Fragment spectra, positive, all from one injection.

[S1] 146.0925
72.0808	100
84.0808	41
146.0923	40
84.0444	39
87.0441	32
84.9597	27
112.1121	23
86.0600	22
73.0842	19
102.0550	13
Low-mass fragments fit 102.0550 C4H8NO2+, 87.0441 C4H7O2+, 86.0600 C4H8NO+, 84.0808 C5H10N+, 84.0444 C4H6NO+, 72.0808 C4H10N+. No confident formula. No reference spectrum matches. The spectrum may be mixed. RT 97 s. Collision energy 40.

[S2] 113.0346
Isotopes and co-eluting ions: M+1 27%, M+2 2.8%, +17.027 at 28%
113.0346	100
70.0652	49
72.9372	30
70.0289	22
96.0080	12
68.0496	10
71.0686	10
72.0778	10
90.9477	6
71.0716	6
Mass differences fit NH3 to 96.0080, HNCO to 70.0289. Low-mass fragments fit 96.0080 C4H2NO2+, 70.0289 C3H4NO+. No confident formula. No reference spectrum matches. RT 99 s. Collision energy 40.

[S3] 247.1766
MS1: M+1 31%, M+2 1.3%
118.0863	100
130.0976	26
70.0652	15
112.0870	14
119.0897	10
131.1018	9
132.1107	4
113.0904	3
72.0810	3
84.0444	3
Low-mass fragments fit 130.0976 C5H12N3O+, 118.0863 C5H12NO2+, 112.0870 C5H10N3+, 70.0652 C4H8N+. No confident formula. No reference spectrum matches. RT 97 s. Collision energy 40.

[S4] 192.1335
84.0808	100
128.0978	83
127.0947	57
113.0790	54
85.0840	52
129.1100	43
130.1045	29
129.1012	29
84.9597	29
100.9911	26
Low-mass fragments fit 84.0808 C5H10N+. No confident formula. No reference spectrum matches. The spectrum may be mixed. RT 95 s. Collision energy 40.

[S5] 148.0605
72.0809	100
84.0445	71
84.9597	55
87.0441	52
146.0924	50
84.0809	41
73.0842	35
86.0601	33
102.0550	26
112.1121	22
Mass differences fit CH2O2 + H2O to 84.0445. Low-mass fragments fit 102.0550 C4H8NO2+, 87.0441 C4H7O2+, 86.0601 C4H8NO+, 84.0445 C4H6NO+, 72.0809 C4H10N+. No confident formula. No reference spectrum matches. The spectrum may be mixed. RT 99 s. Collision energy 40.

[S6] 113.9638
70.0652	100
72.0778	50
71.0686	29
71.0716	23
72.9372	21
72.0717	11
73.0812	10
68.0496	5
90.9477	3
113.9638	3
Likely iron adduct ion: FeC2H4NO+. This scan alone may not settle the call. The spectrum may be mixed. RT 97 s. Collision energy 40.

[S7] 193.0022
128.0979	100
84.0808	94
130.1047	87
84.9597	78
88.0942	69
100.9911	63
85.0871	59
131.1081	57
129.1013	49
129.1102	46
No confident formula. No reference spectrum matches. The spectrum may be mixed. RT 96 s. Collision energy 40.

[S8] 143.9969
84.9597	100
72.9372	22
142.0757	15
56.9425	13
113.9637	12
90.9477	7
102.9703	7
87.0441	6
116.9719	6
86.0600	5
Reads as inorganic or metal-containing ion. The spectrum may be mixed. RT 99 s. Collision energy 40.

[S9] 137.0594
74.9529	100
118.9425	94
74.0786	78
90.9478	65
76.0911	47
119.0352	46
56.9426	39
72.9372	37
Reads as inorganic or metal-containing ion. The spectrum may be mixed. RT 100 s. Collision energy 40.

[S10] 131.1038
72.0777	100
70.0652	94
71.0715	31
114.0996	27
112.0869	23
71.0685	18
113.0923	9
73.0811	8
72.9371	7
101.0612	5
Low-mass fragments fit 70.0652 C4H8N+. No confident formula. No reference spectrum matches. The spectrum may be mixed. RT 95 s. Collision energy 40.

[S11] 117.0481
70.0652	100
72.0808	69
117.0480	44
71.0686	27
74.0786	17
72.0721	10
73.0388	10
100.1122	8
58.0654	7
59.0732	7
Low-mass fragments fit 70.0652 C4H8N+, 58.0654 C3H8N+. No confident formula. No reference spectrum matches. The spectrum may be mixed. RT 99 s. Collision energy 40.

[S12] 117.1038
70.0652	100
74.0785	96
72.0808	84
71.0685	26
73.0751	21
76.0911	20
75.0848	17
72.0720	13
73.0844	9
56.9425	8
Low-mass fragments fit 72.0808 C4H10N+, 70.0652 C4H8N+. No confident formula. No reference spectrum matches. The spectrum may be mixed. RT 96 s. Collision energy 40.

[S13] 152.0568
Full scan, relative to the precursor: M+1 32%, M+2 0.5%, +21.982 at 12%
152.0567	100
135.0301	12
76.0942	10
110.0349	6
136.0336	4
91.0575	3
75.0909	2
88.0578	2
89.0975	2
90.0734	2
Mass differences fit NH3 to 135.0301. Low-mass fragments fit 135.0301 C5H3N4O+, 110.0349 C4H4N3O+. No confident formula. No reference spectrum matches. RT 99 s. Collision energy 40.

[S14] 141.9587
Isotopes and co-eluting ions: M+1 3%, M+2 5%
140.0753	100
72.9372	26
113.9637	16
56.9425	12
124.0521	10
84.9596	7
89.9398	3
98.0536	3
Reads as inorganic or metal-containing ion. This scan alone may not settle the call. RT 98 s. Collision energy 40.

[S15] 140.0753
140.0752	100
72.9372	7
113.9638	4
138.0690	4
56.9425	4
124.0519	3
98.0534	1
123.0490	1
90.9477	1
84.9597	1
Mass differences fit NH3 to 123.0490. No confident formula. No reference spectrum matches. RT 98 s. Collision energy 40.

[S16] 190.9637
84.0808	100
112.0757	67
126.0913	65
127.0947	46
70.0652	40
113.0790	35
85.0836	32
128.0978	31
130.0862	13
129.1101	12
No confident formula. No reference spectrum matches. The spectrum may be mixed. RT 95 s. Collision energy 40.

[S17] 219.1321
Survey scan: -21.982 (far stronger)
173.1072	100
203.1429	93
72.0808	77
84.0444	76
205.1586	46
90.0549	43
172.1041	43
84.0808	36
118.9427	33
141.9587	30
Low-mass fragments fit 90.0549 C3H8NO2+, 84.0808 C5H10N+, 84.0444 C4H6NO+, 72.0808 C4H10N+. No confident formula. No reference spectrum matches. RT 95 s. Collision energy 40.

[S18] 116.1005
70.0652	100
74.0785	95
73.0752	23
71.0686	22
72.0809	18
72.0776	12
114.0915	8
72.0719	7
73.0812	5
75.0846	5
No confident formula. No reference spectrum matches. The spectrum may be mixed. RT 97 s. Collision energy 40.

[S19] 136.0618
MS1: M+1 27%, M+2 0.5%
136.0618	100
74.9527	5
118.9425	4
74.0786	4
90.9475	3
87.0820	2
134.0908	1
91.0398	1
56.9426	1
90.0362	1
Mass differences fit CH3NO to 91.0398. No confident formula. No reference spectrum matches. RT 100 s. Collision energy 40.

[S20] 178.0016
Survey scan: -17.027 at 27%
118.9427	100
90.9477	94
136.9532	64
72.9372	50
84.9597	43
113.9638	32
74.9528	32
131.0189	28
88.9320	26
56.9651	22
Reads as inorganic or metal-containing ion. RT 96 s. Collision energy 40.

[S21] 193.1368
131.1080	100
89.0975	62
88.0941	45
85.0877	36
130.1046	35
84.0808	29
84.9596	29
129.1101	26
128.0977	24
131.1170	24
No confident formula. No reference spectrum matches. The spectrum may be mixed. RT 95 s. Collision energy 40.

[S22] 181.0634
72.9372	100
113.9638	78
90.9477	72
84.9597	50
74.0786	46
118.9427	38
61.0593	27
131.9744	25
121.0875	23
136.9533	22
No confident formula. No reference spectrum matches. The spectrum may be mixed. RT 97 s. Collision energy 40.

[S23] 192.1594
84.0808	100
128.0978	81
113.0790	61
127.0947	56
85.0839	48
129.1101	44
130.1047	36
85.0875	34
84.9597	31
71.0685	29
Ion formula probably C9H22NO3+. Some main peaks are unassigned, so the spectrum may be mixed. The spectrum may be mixed. RT 94 s. Collision energy 40.

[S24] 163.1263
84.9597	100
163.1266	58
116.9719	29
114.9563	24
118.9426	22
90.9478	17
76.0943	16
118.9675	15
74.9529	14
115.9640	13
No confident formula. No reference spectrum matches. The spectrum may be mixed. RT 99 s. Collision energy 40.

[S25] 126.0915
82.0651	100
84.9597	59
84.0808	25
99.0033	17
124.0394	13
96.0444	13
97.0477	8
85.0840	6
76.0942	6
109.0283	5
Low-mass fragments fit 96.0444 C5H6NO+, 84.0808 C5H10N+, 82.0651 C5H8N+. No confident formula. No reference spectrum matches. The spectrum may be mixed. RT 97 s. Collision energy 40.

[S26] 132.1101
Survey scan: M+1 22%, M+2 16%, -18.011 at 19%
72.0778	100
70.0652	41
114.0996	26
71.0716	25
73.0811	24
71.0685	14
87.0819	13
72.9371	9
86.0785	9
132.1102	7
Mass differences fit H2O to 114.0996. No confident formula. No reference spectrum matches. RT 95 s. Collision energy 40.

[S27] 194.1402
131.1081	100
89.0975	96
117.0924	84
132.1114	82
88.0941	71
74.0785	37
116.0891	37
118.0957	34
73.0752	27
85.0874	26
No confident formula. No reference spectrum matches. The spectrum may be mixed. RT 94 s. Collision energy 40.

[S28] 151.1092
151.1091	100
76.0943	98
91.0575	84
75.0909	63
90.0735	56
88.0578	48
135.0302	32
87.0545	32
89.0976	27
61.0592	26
No confident formula. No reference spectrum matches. The spectrum may be mixed. RT 98 s. Collision energy 40.

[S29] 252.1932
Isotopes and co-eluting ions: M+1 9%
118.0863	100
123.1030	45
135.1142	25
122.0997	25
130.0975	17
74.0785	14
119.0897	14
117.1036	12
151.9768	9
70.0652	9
Low-mass fragments fit 118.0863 C5H12NO2+, 70.0652 C4H8N+. No confident formula. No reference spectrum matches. RT 97 s. Collision energy 40.

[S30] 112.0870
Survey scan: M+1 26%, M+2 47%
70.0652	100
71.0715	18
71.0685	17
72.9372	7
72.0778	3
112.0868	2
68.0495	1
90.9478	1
Low-mass fragments fit 70.0652 C4H8N+. No confident formula. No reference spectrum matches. RT 96 s. Collision energy 40.

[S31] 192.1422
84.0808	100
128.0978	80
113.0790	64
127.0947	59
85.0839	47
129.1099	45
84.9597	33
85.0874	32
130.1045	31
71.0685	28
No confident formula. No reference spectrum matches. The spectrum may be mixed. RT 94 s. Collision energy 40.

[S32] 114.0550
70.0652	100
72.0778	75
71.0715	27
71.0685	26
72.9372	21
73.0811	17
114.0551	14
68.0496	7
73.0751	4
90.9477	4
Mass differences fit CO2 to 70.0652. Low-mass fragments fit 70.0652 C4H8N+, 68.0496 C4H6N+. No confident formula. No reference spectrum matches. The spectrum may be mixed. RT 96 s. Collision energy 40.

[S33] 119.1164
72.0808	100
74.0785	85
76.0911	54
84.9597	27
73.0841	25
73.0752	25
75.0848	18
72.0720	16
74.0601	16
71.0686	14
Low-mass fragments fit 74.0601 C3H8NO+, 72.0808 C4H10N+. No confident formula. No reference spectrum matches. The spectrum may be mixed. RT 96 s. Collision energy 40.

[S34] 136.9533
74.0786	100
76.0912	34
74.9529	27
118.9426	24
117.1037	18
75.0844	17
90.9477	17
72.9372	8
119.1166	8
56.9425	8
No confident formula. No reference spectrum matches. The spectrum may be mixed. RT 98 s. Collision energy 40.

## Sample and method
Sample origin: Caenorhabditis elegans
This injection: treatment: heat shock; method: positive mode; extract: Unfractionated
Dataset: Heatshock response of C. elegans using IROA (II)
